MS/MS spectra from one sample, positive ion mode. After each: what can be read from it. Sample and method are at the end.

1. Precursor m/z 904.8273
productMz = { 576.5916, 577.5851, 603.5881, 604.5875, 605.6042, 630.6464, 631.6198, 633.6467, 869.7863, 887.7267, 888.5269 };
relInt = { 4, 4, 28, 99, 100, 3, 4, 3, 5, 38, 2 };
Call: Composition C57H108NO6+; not identified further. What was isolated is the M+2 isotope of that ion. Retention time: 1695 s.

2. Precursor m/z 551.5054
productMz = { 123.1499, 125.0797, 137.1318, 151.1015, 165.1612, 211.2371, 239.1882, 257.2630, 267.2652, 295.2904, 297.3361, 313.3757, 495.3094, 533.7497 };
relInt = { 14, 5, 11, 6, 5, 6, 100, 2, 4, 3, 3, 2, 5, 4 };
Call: Composition C35H67O4+; not identified further. This scan alone may not settle the call. Much of the strong signal is not assigned to this ion. Retention time: 1698 s.

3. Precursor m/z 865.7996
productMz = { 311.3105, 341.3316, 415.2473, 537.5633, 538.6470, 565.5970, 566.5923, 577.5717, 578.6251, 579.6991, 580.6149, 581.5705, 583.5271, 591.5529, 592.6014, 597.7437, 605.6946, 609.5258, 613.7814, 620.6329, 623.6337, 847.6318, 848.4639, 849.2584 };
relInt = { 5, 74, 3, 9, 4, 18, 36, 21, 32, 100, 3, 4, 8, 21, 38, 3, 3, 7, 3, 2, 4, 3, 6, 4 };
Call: Ion formula probably C53H105N2O6+. This scan alone may not settle the call. Retention time: 1696 s.

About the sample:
Organism: Homo sapiens
Mass spectrometer: LTQ Orbitrap Velos
Preparation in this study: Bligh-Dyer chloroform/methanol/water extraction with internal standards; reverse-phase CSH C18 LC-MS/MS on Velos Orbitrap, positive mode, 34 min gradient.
Run details: time: 48 h; material: cells; strain: HEK293T; treatment: viral protein NSP12 plasmid
Title: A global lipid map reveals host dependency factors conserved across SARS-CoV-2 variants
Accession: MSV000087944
